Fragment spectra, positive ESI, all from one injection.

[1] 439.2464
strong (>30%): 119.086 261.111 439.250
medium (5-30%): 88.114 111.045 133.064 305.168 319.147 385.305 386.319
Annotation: Fragments with one fitting formula: 119.086 C9H11+, 111.045 C6H7O2+. Formula: undetermined. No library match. RT 60 s.

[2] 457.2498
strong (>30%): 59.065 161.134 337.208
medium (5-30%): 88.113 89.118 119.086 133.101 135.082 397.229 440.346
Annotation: Mass differences fit C2H4O2 to 397.229. Fragments with one fitting formula: 161.134 C12H17+, 133.101 C10H13+, 119.086 C9H11+, 88.113 C5H14N+. Formula: undetermined. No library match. RT 60 s.

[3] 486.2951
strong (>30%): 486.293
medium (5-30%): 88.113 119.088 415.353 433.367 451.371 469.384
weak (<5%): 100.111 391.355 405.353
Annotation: Fragments with one fitting formula: 88.113 C5H14N+. Formula: undetermined. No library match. RT 60 s.

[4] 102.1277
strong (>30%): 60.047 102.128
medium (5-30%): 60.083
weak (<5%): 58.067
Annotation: Best ion formula, uncertain: C6H16N+. RT 61 s.

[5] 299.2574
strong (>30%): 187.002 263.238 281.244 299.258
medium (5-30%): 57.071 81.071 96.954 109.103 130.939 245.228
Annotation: The ion is C18H35O3+. This scan alone may not settle the call. RT 62 s.

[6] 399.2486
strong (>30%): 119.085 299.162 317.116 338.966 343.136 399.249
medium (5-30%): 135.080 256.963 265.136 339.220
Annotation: Best ion formula, uncertain: C18H40O7P+. This scan alone may not settle the call. RT 62 s.

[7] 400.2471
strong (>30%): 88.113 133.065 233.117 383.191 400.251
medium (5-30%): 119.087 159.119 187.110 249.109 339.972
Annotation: Fragments with one fitting formula: 119.087 C9H11+, 88.113 C5H14N+. Formula: undetermined. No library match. RT 62 s.

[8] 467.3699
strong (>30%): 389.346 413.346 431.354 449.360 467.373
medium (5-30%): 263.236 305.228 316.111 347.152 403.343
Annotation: Mass differences fit H2O to 449.360. Formula: undetermined. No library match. RT 62 s.

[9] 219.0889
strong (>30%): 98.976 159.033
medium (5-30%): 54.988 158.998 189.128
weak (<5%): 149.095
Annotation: Likely metal adduct ion. RT 64 s.

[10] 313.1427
strong (>30%): 91.055 [C7H7+] 149.023 [C8H5O3+] 205.085 [C12H13O3+] 313.143 [C19H21O4+ (precursor)]
weak (<5%): 215.142 239.073
Annotation: Likely Benzyl butyl phthalate, CCCCOC(=O)c1ccccc1C(=O)OCc1ccccc1 or a close isomer (C19H20O4, [M+H]+). RT 64 s.
Candidates for C19H20O4 [M+H]+, with the chance of each: Benzyl butyl phthalate, CCCCOC(=O)c1ccccc1C(=O)OCc1ccccc1: 0.45; something else: 0.55

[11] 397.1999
strong (>30%): 397.201 [C24H29O5+ (precursor)]
medium (5-30%): 107.086 [C8H11+] 119.086 [C9H11+] 133.065 [C9H9O+] 135.080 [C9H11O+] 207.101 [C12H15O3+] 263.129 [C15H19O4+]
weak (<5%): 149.095 [C10H13O+] 171.117 [C13H15+] 199.111
Annotation: Best ion formula, uncertain: C24H29O5+. RT 65 s.
Candidates for C24H30O6 [M+H-H2O]+, with the chance of each: Dimethyldibenzylidene sorbitol, Cc1ccc(C2OC3COC(c4ccc(C)c(C)c4)OC3C(C(O)CO)O2)cc1C: 0.10; Cc1cc(C)cc(C2OC3COC(c4cc(C)cc(C)c4)OC3C(C(O)CO)O2)c1: 0.03; something else: 0.87

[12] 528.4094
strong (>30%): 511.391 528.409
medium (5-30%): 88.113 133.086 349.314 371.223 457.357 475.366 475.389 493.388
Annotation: Best ion formula, uncertain: C26H58NO9+. RT 66 s.

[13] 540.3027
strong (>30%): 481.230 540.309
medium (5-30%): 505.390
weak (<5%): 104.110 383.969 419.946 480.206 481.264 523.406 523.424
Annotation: Mass differences fit C3H9N to 481.230. Formula: undetermined. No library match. RT 66 s.

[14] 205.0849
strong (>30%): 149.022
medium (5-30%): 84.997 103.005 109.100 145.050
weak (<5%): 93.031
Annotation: The ion is C12H13O3+. This scan alone may not settle the call. Much of the strong signal is not assigned to this ion. RT 67 s.

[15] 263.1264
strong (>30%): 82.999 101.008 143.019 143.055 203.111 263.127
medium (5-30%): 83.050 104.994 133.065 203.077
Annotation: Best ion formula, uncertain: C15H19O4+. This spectrum alone may not be enough to confirm it. Much of the strong signal is not assigned to this ion. RT 67 s.

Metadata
Sample origin: Rattus norvegicus
Run details: material: plasma; method: RP LC-QTOF
Data set: Metabolomics Workbench ST000759 - GNPS - Age and exercise effect on metabolomics in rats
Keywords: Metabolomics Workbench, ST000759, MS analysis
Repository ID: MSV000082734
